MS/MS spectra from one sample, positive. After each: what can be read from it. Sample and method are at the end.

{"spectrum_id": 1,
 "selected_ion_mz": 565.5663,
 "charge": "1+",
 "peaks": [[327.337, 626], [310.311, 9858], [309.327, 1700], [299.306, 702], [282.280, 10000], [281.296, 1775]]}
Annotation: Composition C36H73N2O2+; not identified further. Eluted at 17.4 min.

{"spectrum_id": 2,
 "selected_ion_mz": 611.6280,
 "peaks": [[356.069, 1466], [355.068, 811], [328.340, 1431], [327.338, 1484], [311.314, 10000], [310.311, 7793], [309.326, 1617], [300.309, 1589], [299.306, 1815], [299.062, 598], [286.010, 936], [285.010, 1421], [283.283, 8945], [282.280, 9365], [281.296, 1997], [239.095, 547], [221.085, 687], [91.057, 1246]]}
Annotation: Likely siloxane background ion. This scan alone may not settle the call. (p = 0.92). Eluted at 17.4 min.

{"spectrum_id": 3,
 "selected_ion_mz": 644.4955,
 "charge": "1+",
 "peaks": [[580.768, 362], [454.916, 297], [270.329, 270], [215.060, 310], [177.113, 666], [133.086, 4248, "C6H13O3+"], [89.060, 10000, "C4H9O2+"], [87.044, 1012, "C4H7O2+"]]}
Annotation: Tentatively CCCCCCCCCCCCOCCOCCOCCOCCOCCOCCOCCOCCOCCOCCO or a related isomer (C32H66O11, [M+NH4]+). This scan alone may not settle the call. (p = 0.55). Eluted at 17.6 min.
Possible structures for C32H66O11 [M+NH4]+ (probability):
  CCCCCCCCCCCCOCCOCCOCCOCCOCCOCCOCCOCCOCCOCCO 0.55
  other 0.45

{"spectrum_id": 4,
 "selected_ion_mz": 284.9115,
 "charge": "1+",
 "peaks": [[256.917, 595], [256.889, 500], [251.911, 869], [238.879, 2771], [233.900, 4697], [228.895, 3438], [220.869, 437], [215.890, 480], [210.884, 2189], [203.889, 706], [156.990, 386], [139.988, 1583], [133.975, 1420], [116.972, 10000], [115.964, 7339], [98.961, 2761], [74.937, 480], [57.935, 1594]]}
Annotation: Likely inorganic or metal-containing ion. (p = 0.80). Eluted at 18.1 min.

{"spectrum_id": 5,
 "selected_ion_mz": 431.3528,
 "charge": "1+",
 "peaks": [[207.102, 1394, "C12H15O3+"], [203.107, 691, "C13H15O2+"], [193.086, 1365, "C11H13O3+"], [189.091, 1075, "C12H13O2+"], [179.107, 550, "C11H15O2+"], [179.070, 823, "C10H11O3+"], [177.091, 701, "C11H13O2+"], [175.075, 569, "C11H11O2+"], [167.070, 10000, "C9H11O3+"], [165.091, 1156, "C10H13O2+"], [165.055, 1349, "C9H9O3+"], [151.075, 3044, "C9H11O2+"], [137.060, 746, "C8H9O2+"], [109.101, 492, "C8H13+"], [95.085, 743, "C7H11+"], [81.070, 784, "C6H9+"], [71.085, 901, "C5H11+"], [69.070, 759, "C5H9+"]]}
Annotation: Ion C28H47O3+, likely [M+H]+ of C28H46O3; structure open. Class: Prenol lipids. (p = 0.75). Eluted at 18.2 min.
Possible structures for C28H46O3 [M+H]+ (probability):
  CC(=CCC1=C(O)C(C)=C(C)C(=O)C1=O)CCCC(C)CCCC(C)CCCC(C)C 0.25
  CC1=C(C)C2=C(CCC(C)(CCCC(C)CCCC(C)CCCC(C)C)O2)C(=O)C1=O 0.19
  2-hexadecyl-2,7,8-trimethyl-3,4-dihydrochromene-5,6-dione, CCCCCCCCCCCCCCCCC1(C)CCC2=C(O1)C(C)=C(C)C(=O)C2=O 0.03
  other 0.53

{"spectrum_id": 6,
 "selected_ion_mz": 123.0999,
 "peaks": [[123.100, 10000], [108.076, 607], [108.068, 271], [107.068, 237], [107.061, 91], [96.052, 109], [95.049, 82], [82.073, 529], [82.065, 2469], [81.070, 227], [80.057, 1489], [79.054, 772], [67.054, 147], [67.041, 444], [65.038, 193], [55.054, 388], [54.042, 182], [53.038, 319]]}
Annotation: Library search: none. Formula: undetermined. Eluted at 18.4 min.

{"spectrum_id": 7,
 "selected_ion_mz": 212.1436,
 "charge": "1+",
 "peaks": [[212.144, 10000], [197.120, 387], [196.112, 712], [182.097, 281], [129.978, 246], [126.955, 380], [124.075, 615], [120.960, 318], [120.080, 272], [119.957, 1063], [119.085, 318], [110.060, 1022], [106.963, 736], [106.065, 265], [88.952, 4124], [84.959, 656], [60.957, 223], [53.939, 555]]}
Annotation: Ion formula probably C15H18N+. Eluted at 18.5 min.

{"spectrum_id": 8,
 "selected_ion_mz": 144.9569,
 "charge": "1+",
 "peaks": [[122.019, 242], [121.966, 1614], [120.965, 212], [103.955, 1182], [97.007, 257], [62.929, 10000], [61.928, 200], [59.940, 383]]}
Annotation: Likely inorganic or metal-containing ion. (p = 0.80). Eluted at 18.5 min.

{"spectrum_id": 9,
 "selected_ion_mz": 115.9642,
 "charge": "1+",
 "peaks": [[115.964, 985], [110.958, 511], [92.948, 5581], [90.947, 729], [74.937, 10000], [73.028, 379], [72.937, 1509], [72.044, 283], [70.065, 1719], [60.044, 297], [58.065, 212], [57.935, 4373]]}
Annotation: Reads as nickel adduct ion (NiC2H4NO+). (p = 0.86). Eluted at 18.5 min.

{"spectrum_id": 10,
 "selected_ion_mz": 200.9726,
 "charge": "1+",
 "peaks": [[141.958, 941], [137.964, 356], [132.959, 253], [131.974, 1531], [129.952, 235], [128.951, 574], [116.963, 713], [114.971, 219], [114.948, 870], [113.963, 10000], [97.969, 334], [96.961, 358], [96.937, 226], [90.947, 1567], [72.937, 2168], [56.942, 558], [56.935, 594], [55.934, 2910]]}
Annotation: Likely inorganic or metal-containing ion. (p = 0.80). Eluted at 18.5 min.

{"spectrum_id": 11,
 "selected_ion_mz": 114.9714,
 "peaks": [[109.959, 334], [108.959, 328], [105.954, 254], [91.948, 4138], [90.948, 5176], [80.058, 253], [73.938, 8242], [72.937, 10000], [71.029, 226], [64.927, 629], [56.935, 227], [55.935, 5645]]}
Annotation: Likely inorganic or metal-containing ion. (p = 0.80). Eluted at 18.6 min.

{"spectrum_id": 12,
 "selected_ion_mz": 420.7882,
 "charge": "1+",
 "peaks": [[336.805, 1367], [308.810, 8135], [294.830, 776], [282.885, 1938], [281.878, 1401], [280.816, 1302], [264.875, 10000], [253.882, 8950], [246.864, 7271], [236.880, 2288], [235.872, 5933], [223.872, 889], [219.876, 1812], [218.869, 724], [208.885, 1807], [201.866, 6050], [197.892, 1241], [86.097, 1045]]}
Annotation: Likely inorganic or metal-containing ion. (p = 0.80). Eluted at 18.6 min.

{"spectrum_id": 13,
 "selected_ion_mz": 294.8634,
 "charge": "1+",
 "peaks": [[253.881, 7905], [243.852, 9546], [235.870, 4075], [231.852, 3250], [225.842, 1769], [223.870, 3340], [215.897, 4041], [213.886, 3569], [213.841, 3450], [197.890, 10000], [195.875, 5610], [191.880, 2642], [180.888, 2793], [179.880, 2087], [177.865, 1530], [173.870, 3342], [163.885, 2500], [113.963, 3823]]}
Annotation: Likely inorganic or metal-containing ion. (p = 0.80). Eluted at 18.6 min.

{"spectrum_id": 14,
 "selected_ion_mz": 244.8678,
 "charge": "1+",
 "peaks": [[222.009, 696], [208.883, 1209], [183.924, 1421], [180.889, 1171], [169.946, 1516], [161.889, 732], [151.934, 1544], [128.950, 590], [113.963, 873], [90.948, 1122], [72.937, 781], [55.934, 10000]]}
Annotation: Likely inorganic or metal-containing ion. (p = 0.80). Eluted at 18.6 min.

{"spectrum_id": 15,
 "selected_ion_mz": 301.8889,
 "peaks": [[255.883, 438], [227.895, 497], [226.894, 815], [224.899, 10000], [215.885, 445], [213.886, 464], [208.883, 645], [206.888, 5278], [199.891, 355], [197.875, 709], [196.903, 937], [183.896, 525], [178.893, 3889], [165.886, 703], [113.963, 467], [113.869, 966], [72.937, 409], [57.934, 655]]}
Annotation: Likely inorganic or metal-containing ion. (p = 0.80). Eluted at 18.7 min.

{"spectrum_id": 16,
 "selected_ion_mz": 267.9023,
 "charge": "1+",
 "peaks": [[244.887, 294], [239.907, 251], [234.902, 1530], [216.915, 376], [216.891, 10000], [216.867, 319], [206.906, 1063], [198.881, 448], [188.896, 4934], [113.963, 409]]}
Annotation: Likely inorganic or metal-containing ion. (p = 0.80). Eluted at 18.7 min.

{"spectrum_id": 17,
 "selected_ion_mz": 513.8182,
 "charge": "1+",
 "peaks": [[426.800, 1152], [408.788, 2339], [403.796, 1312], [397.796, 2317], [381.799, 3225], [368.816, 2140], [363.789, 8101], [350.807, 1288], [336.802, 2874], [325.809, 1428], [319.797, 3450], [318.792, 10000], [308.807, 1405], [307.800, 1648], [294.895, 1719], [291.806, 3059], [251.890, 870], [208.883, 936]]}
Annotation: Likely inorganic or metal-containing ion. (p = 0.80). Eluted at 18.7 min.

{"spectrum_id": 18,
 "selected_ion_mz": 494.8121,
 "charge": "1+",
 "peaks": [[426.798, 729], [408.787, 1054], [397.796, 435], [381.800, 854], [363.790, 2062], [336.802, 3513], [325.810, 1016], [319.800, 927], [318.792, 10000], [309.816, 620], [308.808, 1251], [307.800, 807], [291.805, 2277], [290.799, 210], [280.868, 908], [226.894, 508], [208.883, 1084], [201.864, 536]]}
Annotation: Likely inorganic or metal-containing ion. (p = 0.80). Eluted at 18.7 min.

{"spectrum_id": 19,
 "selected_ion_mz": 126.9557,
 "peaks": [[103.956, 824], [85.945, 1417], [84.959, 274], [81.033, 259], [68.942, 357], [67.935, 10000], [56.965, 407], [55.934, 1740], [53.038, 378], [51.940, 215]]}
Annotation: Likely inorganic or metal-containing ion. (p = 0.80). Eluted at 18.8 min.

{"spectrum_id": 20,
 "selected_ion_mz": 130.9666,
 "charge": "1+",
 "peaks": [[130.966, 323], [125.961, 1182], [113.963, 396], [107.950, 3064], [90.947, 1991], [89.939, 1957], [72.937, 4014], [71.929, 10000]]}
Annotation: Likely inorganic or metal-containing ion. (p = 0.80). Eluted at 18.8 min.

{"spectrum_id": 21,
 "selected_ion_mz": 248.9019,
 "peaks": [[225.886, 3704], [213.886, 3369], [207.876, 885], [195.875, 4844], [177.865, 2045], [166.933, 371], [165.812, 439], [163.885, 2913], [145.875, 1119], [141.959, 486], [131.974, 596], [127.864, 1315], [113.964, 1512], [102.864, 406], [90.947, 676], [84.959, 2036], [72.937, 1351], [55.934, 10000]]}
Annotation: Likely inorganic or metal-containing ion. (p = 0.80). Eluted at 18.8 min.

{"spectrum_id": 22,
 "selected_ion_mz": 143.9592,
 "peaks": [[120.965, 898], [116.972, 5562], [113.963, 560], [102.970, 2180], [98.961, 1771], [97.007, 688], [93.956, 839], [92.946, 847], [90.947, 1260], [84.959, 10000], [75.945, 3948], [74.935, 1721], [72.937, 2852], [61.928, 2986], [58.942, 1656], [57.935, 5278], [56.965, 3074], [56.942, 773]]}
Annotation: Likely inorganic or metal-containing ion. (p = 0.80). Eluted at 18.8 min.

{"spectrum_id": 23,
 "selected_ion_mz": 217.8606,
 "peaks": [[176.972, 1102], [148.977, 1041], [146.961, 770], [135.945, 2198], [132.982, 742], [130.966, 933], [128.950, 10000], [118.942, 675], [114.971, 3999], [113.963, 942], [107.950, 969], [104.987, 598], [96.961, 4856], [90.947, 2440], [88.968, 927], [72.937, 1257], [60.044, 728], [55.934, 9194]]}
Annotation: Likely inorganic or metal-containing ion. (p = 0.80). Eluted at 18.9 min.

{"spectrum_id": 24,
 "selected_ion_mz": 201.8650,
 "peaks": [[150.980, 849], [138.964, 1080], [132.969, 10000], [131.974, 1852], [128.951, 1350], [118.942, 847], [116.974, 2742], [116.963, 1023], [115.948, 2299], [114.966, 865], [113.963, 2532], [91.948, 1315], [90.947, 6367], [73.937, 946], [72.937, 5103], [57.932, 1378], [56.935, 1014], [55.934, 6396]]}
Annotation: Likely inorganic or metal-containing ion. (p = 0.80). Eluted at 18.9 min.

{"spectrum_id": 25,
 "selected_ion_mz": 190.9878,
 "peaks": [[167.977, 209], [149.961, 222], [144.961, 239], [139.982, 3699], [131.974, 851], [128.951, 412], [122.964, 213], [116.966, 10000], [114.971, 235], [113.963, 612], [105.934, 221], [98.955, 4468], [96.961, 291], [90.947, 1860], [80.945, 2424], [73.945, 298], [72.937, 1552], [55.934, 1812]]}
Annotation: Likely inorganic or metal-containing ion. (p = 0.80). Eluted at 18.9 min.

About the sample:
Source: Piper fimbriulatum
Preparation in this study: Plant extracts analysed by untargeted LC-MS/MS on an Orbitrap ID-X; injection volume 1 uL for samples, 10 uL for blanks.
Sample: method: Orbitrap ID-X, LC-MS/MS
Data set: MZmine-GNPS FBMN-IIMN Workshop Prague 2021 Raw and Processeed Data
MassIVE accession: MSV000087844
